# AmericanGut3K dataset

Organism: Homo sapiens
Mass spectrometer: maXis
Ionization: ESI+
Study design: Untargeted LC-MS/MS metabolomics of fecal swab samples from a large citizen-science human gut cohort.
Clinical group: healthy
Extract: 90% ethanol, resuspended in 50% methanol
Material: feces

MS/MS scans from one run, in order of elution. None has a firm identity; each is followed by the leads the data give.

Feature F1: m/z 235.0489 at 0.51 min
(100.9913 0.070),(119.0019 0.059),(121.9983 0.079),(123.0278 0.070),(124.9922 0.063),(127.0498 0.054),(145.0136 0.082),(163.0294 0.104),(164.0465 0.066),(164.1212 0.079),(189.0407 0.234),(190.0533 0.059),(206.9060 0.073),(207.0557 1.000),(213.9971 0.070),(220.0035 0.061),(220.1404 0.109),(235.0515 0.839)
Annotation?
Reads as metal adduct ion. A better scan would help confirm this.

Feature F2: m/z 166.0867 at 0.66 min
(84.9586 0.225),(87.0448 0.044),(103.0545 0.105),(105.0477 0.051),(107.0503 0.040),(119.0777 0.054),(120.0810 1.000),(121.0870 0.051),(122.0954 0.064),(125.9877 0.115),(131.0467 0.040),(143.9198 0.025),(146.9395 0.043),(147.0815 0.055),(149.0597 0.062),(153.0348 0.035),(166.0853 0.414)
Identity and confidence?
Likely Phenylalanine, NC(Cc1ccccc1)C(=O)O (C9H11NO2, [M+H]+). A better scan would help confirm this.
Fragment ions: m/z 166.0853 C9H12NO2+ (precursor); m/z 149.0597 C9H9O2+ (loss of NH3); m/z 122.0954 C8H12N+ (loss of CO2); m/z 120.0810 C8H10N+ phenylalanine immonium; m/z 103.0545 C8H7+ (loss of CH5NO2); m/z 87.0448 C4H7O2+ (loss of C5H5N)
Chance of each structure for C9H11NO2 [M+H]+: Phenylalanine, NC(Cc1ccccc1)C(=O)O (0.79); something else (0.21)

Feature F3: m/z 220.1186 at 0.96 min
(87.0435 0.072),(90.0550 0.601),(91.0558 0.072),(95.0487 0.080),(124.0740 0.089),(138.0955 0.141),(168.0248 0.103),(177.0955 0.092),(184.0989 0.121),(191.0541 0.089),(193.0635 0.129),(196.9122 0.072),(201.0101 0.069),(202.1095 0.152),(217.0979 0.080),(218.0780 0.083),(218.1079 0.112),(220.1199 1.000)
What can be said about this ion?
Low-mass fragments fit 90.0550 C3H8NO2+, 87.0435 C4H7O2+. Formula candidates: C9H18NO5+ (score 0.17, explains 21%).

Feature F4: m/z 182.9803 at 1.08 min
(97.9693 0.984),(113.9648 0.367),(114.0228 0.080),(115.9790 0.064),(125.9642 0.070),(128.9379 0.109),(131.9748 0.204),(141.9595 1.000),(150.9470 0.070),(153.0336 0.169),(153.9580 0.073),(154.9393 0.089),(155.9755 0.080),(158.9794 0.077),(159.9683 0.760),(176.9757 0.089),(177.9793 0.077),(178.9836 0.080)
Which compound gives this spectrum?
Reads as inorganic or metal-containing ion.

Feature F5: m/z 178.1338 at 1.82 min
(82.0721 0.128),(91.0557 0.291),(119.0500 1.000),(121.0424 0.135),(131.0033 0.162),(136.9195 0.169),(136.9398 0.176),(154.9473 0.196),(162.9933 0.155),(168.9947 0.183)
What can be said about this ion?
Best ion formula, uncertain: C10H16N3+. A better scan would help confirm this.

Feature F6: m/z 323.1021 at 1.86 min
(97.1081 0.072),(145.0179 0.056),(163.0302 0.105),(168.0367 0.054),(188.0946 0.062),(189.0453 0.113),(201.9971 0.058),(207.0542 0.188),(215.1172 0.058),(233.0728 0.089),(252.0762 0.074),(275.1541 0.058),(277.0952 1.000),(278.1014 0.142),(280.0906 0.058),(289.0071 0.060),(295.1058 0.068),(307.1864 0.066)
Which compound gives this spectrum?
Best ion formula, uncertain: C18H15N2O4+.
Fragment ions: m/z 295.1058 C17H15N2O3+ (loss of CO); m/z 277.0952 C17H13N2O2+ (loss of CH2O2); m/z 207.0542 C13H7N2O+ (loss of C5H8O3)

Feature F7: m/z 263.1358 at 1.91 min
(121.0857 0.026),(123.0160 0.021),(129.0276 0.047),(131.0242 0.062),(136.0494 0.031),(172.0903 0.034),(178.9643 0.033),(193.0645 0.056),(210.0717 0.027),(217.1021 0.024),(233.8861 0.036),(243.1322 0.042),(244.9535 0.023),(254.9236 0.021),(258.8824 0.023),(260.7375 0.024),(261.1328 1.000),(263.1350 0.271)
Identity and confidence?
Best ion formula, uncertain: C12H20N2NaO3+. This ion alone may not settle the call.

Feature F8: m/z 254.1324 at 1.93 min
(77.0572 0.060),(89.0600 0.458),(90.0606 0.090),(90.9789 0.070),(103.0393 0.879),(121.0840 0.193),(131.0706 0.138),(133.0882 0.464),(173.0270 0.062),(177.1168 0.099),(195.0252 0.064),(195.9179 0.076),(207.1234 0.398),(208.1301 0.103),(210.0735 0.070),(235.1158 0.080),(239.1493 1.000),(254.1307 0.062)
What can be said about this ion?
Likely magnesium adduct ion: MgC8H21N3O3Na+.

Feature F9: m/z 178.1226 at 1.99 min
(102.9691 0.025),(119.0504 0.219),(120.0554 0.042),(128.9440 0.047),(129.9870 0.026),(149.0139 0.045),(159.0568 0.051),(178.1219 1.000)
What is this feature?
The ion is C11H16NO+. A better scan would help confirm this.

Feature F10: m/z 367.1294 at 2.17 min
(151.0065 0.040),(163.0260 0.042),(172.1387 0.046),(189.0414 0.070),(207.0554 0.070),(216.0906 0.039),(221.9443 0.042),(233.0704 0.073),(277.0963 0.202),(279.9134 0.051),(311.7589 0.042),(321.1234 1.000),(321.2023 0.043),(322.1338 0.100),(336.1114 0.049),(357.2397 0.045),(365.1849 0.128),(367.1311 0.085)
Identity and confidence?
Best ion formula, uncertain: C20H19N2O5+.
Fragment ions: m/z 367.1311 C20H19N2O5+ (precursor); m/z 321.1234 C19H17N2O3+ (loss of CH2O2); m/z 277.0963 C17H13N2O2+ (loss of C3H6O3); m/z 233.0704 C15H9N2O+ (loss of C5H10O4); m/z 207.0554 C13H7N2O+ (loss of C7H12O4)

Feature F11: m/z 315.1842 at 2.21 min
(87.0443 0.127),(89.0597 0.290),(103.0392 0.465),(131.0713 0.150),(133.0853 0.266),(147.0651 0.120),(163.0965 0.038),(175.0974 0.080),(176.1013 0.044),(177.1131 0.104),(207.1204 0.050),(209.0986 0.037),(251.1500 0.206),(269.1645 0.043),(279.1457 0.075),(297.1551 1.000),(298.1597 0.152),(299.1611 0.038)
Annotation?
Likely magnesium adduct ion: MgC15H31O3S+.

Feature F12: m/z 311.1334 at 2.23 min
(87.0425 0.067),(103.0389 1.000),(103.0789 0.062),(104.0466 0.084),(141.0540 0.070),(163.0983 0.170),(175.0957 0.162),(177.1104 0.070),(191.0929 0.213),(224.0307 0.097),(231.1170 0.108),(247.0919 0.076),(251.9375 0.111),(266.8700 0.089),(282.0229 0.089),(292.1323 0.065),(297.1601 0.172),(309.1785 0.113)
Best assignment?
Ion C12H23O9+, likely [M+H]+ of C12H22O9; structure open.
Fragment ions: m/z 175.0957 C8H15O4+ (loss of C4H8O5); m/z 141.0540 C7H9O3+ (loss of C5H14O6); m/z 103.0389 C4H7O3+

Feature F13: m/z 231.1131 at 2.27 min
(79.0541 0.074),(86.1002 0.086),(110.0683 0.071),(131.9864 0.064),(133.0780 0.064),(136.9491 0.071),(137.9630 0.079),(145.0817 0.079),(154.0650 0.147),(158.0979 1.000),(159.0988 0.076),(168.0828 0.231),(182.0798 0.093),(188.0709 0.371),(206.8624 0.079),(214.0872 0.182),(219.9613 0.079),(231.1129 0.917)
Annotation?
Ion C13H15N2O2+, likely [M+H]+ of C13H14N2O2; structure open.

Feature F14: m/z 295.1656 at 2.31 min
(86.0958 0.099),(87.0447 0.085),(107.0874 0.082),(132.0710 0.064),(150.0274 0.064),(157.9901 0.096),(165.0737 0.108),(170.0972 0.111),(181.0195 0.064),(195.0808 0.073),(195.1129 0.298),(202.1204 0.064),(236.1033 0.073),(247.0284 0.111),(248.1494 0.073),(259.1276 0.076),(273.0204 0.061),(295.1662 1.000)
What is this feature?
Best ion formula, uncertain: C15H23N2O4+. A better scan would help confirm this.

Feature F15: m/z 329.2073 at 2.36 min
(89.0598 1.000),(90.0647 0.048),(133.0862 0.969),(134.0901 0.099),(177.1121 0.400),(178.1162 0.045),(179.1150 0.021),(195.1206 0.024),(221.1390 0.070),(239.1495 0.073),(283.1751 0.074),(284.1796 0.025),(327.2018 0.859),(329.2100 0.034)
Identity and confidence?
Low-mass fragments fit 89.0598 C4H9O2+.
